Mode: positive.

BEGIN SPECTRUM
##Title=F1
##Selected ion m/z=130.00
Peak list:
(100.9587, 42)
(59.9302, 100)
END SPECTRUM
Reads as inorganic or metal-containing ion. This scan alone may not settle the call. Confidence 0.78. Retention 864 s.

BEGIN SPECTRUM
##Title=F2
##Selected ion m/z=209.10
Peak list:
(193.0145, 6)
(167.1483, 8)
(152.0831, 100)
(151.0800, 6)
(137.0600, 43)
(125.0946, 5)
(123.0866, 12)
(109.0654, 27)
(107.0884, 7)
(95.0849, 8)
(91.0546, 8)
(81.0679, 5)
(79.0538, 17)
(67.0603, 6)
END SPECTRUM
Not annotated. Retention 874 s.

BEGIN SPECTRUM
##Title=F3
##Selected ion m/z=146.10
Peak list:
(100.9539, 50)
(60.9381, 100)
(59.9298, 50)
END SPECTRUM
Reads as inorganic or metal-containing ion. This scan alone may not settle the call. Confidence 0.78. Retention 864 s.

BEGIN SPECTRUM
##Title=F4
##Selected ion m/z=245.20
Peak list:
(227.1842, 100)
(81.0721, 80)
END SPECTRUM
Reads as inorganic or metal-containing ion. This scan alone may not settle the call. Confidence 0.78. Retention 865 s.

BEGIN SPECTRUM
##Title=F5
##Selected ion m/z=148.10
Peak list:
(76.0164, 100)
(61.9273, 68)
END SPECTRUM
Reads as inorganic or metal-containing ion. This scan alone may not settle the call. Confidence 0.78. Retention 863 s.

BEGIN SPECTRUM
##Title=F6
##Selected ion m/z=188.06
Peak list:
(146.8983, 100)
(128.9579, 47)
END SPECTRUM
Reads as inorganic or metal-containing ion. This scan alone may not settle the call. Confidence 0.78. Retention 865 s.

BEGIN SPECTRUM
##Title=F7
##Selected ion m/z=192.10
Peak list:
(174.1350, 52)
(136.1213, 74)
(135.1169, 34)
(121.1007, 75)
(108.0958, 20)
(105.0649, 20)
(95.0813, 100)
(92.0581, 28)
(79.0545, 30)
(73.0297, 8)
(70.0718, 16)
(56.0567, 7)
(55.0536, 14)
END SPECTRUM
Not annotated. Retention 868 s.

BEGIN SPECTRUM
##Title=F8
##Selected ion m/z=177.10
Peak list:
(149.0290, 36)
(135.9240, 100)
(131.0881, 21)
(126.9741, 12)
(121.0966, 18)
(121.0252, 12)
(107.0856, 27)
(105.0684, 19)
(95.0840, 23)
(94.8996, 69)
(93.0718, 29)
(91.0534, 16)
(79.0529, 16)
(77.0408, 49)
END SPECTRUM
Unassigned. Retention 871 s.

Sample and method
Species: Mus musculus
MS platform: ABI Sciex 5600 TripleTOF
Sample: treatment: untreated control; material: serum; genotype: wild type; chromatography: Reversed phase; ACQUITY UPLC BEH C18 (100 x 2.1mm,1.7um)
Data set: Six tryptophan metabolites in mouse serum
